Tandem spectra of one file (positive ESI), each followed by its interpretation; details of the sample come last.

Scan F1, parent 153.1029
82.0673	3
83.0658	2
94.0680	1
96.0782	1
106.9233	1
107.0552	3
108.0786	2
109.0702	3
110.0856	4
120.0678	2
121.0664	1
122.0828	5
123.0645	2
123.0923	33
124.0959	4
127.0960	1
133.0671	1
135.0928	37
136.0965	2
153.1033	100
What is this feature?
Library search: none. No confident formula. Mass differences fit CH2O to 123.0923. Small ions: 123.0923 C7H11N2+. It comes off at 64 s.

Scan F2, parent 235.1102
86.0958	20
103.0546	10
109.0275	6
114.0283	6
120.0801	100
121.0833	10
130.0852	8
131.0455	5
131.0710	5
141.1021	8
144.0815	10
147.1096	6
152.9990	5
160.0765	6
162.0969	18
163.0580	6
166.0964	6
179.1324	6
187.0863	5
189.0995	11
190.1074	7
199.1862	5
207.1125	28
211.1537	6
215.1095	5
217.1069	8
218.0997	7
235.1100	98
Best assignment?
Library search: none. Formula candidates: C12H15N2O3+ (score 0.16, explains 63%). Mass differences fit CO to 207.1125. Small ions: 86.0958 C5H12N+. Possible markers: 86.0958 (leucine or isoleucine immonium). It comes off at 67 s.

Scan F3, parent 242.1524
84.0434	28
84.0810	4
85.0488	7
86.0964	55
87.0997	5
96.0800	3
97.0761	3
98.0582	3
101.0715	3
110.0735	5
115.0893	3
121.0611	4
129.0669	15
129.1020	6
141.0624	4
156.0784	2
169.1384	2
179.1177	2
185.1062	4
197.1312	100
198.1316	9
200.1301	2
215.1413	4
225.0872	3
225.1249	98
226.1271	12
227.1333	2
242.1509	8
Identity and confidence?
Ion formula C11H20N3O3+; adduct and structure open. A better scan would help confirm this. It comes off at 63 s.

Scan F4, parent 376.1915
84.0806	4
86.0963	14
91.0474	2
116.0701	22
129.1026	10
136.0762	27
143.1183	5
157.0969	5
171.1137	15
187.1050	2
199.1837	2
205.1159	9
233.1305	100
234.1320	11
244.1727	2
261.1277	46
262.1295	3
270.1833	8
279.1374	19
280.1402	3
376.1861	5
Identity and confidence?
Likely Pro-Tyr-Pro, O=C(NC(Cc1ccc(O)cc1)C(=O)N1CCCC1C(=O)O)C1CCCN1 or a close isomer (C19H25N3O5, [M+H]+). Confidence 0.71. It comes off at 64 s.
Fragment ions: m/z 86.0963 C5H12N+; m/z 116.0701 C5H10NO2+; m/z 129.1026 C6H13N2O+; m/z 136.0762 C8H10NO+; m/z 143.1183 C7H15N2O+; m/z 157.0969 C7H13N2O2+; m/z 205.1159 C8H17N2O4+ (loss of C11H9NO); m/z 233.1305 C18H17+ (loss of CH9N3O5); m/z 270.1833 C18H24NO+ (loss of CH2N2O4); m/z 376.1861 precursor
Candidates for C19H25N3O5 [M+H]+, with the chance of each: Pro-Tyr-Pro, O=C(NC(Cc1ccc(O)cc1)C(=O)N1CCCC1C(=O)O)C1CCCN1 0.71; something else 0.29

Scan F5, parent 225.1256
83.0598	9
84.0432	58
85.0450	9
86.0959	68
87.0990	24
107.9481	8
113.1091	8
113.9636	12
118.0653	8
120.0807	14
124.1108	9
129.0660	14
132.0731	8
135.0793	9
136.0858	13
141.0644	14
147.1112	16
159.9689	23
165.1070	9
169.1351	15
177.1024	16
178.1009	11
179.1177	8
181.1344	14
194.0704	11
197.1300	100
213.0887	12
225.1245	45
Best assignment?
Ion formula C11H17N2O3+; adduct and structure open. A better scan would help confirm this. It comes off at 64 s.

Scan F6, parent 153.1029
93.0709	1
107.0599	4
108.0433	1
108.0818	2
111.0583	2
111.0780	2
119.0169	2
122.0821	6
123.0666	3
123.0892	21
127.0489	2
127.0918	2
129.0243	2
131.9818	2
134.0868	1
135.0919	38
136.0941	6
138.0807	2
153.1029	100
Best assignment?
Likely formula C8H12N2O ([M+H]+, ion C8H13N2O+). Likely class: Diazines. A better scan would help confirm this. Confidence 0.93. It comes off at 64 s.
Fragment ions: m/z 107.0599 C6H7N2+ (loss of C2H6O); m/z 108.0818 C7H10N+ (loss of CH3NO); m/z 135.0919 C8H11N2+ (loss of H2O); m/z 153.1029 precursor
Candidates for C8H12N2O [M+H]+, with the chance of each: 2-(3,6-dimethylpyrazin-2-yl)ethanol, Cc1cnc(C)c(CCO)n1 0.18; Cc1cnc(CCO)c(C)n1 (in silico) 0.05; 2-(5,6-dimethylpyrazin-2-yl)ethanol, Cc1ncc(CCO)nc1C 0.03; something else 0.74

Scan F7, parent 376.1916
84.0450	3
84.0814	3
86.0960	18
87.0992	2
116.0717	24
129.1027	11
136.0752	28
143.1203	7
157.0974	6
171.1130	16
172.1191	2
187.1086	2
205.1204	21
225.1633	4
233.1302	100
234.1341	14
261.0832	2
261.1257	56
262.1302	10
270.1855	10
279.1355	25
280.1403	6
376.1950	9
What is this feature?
[M+H]+ of C19H25N3O5; a weak lead is Pro-Tyr-Pro, O=C(NC(Cc1ccc(O)cc1)C(=O)N1CCCC1C(=O)O)C1CCCN1 or something close to it. Confidence 0.51. It comes off at 66 s.
Fragment ions: m/z 86.0960 C5H12N+; m/z 129.1027 C6H13N2O+; m/z 136.0752 C8H10NO+; m/z 157.0974 C7H13N2O2+; m/z 171.1130 C8H15N2O2+; m/z 205.1204 C13H17O2+ (loss of C6H9N3O3); m/z 233.1302 C18H17+ (loss of CH9N3O5); m/z 270.1855 C18H24NO+ (loss of CH2N2O4)
Candidates for C19H25N3O5 [M+H]+, with the chance of each: Pro-Tyr-Pro, O=C(NC(Cc1ccc(O)cc1)C(=O)N1CCCC1C(=O)O)C1CCCN1 0.17; something else 0.83

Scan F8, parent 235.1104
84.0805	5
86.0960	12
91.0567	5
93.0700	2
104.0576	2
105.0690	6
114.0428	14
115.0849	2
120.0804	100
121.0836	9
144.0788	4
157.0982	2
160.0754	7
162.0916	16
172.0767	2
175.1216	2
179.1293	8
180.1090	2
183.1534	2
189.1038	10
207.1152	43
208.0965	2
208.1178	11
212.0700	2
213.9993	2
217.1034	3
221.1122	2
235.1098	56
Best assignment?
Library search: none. Formula candidates: C9H19N2O3S+ (score 0.84, explains 69%). If right, neutral C9H18N2O3S, [M+H]+. Assuming C9H19N2O3S+: assigned ions: 207.1152 C8H19N2O2S+, 189.1038 C8H17N2OS+, 120.0804 C8H10N+, 105.0690 C8H9+, 91.0567 C4H11S+, 86.0960 C5H12N+, 84.0805 C5H10N+. Mass differences fit CO to 207.1152, CH2O2 to 189.1038. It comes off at 65 s.

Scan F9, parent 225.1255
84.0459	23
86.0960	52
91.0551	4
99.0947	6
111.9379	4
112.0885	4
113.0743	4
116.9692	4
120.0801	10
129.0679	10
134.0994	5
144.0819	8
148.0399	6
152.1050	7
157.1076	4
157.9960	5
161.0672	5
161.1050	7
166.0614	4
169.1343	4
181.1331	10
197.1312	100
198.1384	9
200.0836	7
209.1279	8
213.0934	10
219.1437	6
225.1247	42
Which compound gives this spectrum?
Ion formula C11H17N2O3+; adduct and structure open. A better scan would help confirm this. It comes off at 66 s.

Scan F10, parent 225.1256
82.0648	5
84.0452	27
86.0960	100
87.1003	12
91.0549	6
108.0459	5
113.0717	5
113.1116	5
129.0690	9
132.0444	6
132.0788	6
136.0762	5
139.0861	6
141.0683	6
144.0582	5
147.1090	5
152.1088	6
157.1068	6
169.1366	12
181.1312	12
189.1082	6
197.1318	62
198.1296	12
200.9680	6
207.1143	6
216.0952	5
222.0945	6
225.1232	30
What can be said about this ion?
Ion formula C11H17N2O3+; adduct and structure open. A better scan would help confirm this. Confidence 0.96. It comes off at 65 s.
Fragment ions: m/z 82.0648 C5H8N+ (loss of C6H9NO3); m/z 84.0452 C4H6NO+ (loss of C7H11NO2); m/z 86.0960 C5H12N+ (loss of C6H5NO3); m/z 91.0549 C7H7+ (loss of C4H10N2O3); m/z 113.0717 C5H9N2O+ (loss of C6H8O2); m/z 129.0690 C10H9+ (loss of CH8N2O3); m/z 132.0444 C8H6NO+ (loss of C3H11NO2); m/z 132.0788 C9H10N+ (loss of C2H7NO3); m/z 136.0762 C8H10NO+ (loss of C3H7NO2); m/z 139.0861 C7H11N2O+ (loss of C4H6O2); m/z 181.1312 C10H17N2O+ (loss of CO2); m/z 225.1232 precursor
Candidates for C11H18N2O4 [M+H-H2O]+, with the chance of each: PyroglutamylIsoleucine, CCC(C)C(NC(=O)C1CCC(=O)N1)C(=O)O 0.09; 3-(5-butan-2-yl-3,6-dioxopiperazin-2-yl)propanoic acid, CCC(C)C1NC(=O)C(CCC(=O)O)NC1=O 0.03; something else 0.88

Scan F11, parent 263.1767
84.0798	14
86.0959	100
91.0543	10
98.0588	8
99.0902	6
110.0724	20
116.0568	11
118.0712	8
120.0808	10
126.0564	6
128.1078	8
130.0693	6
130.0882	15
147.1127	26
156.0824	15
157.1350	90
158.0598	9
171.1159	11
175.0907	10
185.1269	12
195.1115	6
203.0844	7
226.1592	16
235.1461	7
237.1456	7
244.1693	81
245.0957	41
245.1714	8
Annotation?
Ion formula probably C15H23N2O2+. A better scan would help confirm this. It comes off at 62 s.

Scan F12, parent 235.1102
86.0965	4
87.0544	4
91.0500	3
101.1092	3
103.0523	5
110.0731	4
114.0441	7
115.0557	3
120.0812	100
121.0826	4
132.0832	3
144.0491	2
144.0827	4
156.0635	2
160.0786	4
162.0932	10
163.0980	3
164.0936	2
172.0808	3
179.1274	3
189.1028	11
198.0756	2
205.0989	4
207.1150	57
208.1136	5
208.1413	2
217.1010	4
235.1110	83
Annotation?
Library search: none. Formula candidates: C9H19N2O3S+ (score 0.48, explains 83%). Mass differences fit CO to 207.1150, CH2O2 to 189.1028. It comes off at 63 s.

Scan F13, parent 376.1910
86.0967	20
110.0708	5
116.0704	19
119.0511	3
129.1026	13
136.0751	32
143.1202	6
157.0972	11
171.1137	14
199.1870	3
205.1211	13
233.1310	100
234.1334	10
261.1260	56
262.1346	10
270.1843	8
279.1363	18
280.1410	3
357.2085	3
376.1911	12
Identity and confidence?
[M+H]+ of C19H25N3O5; a weak lead is Pro-Tyr-Pro, O=C(NC(Cc1ccc(O)cc1)C(=O)N1CCCC1C(=O)O)C1CCCN1 or something close to it. Confidence 0.51. It comes off at 66 s.
Fragment ions: m/z 86.0967 C5H12N+; m/z 110.0708 C5H8N3+; m/z 116.0704 C5H10NO2+; m/z 129.1026 C6H13N2O+; m/z 136.0751 C8H10NO+; m/z 157.0972 C7H13N2O2+; m/z 205.1211 C13H17O2+ (loss of C6H9N3O3); m/z 233.1310 C18H17+ (loss of CH9N3O5); m/z 262.1346 C17H16N3+ (loss of C2H10O5); m/z 270.1843 C18H24NO+ (loss of CH2N2O4)
Candidates for C19H25N3O5 [M+H]+, with the chance of each: Pro-Tyr-Pro, O=C(NC(Cc1ccc(O)cc1)C(=O)N1CCCC1C(=O)O)C1CCCN1 0.17; something else 0.83

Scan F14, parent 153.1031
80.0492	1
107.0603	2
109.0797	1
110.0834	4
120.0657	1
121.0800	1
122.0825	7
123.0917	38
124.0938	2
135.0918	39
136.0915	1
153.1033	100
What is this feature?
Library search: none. Formula candidates: C8H13N2O+ (score 0.90, explains 75%). If right, neutral C8H12N2O, [M+H]+. Assuming C8H13N2O+: assigned ions: 135.0918 C8H11N2+, 123.0917 C7H11N2+, 107.0603 C6H7N2+. Mass differences fit H2O to 135.0918, CH2O to 123.0917. It comes off at 65 s.

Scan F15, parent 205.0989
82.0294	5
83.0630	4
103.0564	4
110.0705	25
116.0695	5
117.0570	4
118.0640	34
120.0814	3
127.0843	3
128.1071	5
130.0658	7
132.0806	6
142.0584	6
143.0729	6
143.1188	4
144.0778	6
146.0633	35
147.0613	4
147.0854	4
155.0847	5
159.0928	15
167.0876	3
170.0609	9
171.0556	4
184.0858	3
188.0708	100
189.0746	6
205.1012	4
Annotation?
Tentatively Tryptophan, NC(Cc1c[nH]c2ccccc12)C(=O)O (C11H12N2O2, [M+H]+). A better scan would help confirm this. Confidence 0.68. It comes off at 63 s.
Fragment ions: m/z 82.0294 C4H4NO+ (loss of C7H9NO); m/z 116.0695 C5H10NO2+ (loss of C6H3N); m/z 118.0640 C8H8N+ (loss of C3H5NO2); m/z 130.0658 C9H8N+ (loss of C2H5NO2); m/z 132.0806 C9H10N+ (loss of C2H3NO2); m/z 188.0708 C11H10NO2+ (loss of NH3)
Candidates for C11H12N2O2 [M+H]+, with the chance of each: Tryptophan, NC(Cc1c[nH]c2ccccc12)C(=O)O 0.68; something else 0.32

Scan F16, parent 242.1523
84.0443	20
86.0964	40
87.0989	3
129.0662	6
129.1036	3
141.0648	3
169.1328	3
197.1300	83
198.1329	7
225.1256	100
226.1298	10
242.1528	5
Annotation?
Ion formula C11H20N3O3+; adduct and structure open. A better scan would help confirm this. It comes off at 65 s.

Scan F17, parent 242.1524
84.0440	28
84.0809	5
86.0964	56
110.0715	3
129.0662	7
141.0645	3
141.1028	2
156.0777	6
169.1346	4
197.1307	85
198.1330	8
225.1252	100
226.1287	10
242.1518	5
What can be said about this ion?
Ion formula C11H20N3O3+; adduct and structure open. It comes off at 66 s.

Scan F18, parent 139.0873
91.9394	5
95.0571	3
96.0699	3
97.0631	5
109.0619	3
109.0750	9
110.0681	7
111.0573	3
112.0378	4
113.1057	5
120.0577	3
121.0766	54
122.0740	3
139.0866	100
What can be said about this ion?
Likely formula C7H10N2O ([M+H]+, ion C7H11N2O+). A better scan would help confirm this. Confidence 0.87. It comes off at 62 s.
Fragment ions: m/z 97.0631 C6H9O+ (loss of CH2N2); m/z 109.0750 C6H9N2+ (loss of CH2O); m/z 121.0766 C7H9N2+ (loss of H2O); m/z 139.0866 precursor
Candidates for C7H10N2O [M+H]+, with the chance of each: 2-(3-methylpyrazin-2-yl)ethanol, Cc1nccnc1CCO 0.27; 2-(6-methylpyrazin-2-yl)ethanol, Cc1cncc(CCO)n1 0.19; 2-(5-methylpyrazin-2-yl)ethanol, Cc1cnc(CCO)cn1 0.04; 3-(2-methyl-1H-imidazol-5-yl)prop-2-en-1-ol, Cc1ncc(C=CCO)[nH]1 0.03; something else 0.47

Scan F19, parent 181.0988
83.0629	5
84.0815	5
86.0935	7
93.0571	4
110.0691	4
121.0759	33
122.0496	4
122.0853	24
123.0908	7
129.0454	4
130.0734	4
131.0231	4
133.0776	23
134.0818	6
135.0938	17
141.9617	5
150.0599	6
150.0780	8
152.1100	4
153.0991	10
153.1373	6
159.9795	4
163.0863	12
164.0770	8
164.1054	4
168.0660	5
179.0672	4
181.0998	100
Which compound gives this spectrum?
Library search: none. No confident formula. Mass differences fit H2O to 163.0863, CH2O2 to 135.0938, C2H4O2 to 121.0759. Small ions: 84.0815 C5H10N+. Possible markers: 84.0815 (lysine or pipecolate immonium). It comes off at 64 s.

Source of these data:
Organism or sample type: Escherichia coli
Acquired on: maXis 4G
Study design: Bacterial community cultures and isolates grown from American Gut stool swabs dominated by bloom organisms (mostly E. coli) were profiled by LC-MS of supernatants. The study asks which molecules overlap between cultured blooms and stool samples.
Sample metadata: extract: solid-phase extraction, methanol eluate; medium: tryptic soy broth; material: culture supernatant
Study: AMG Bloom Attack
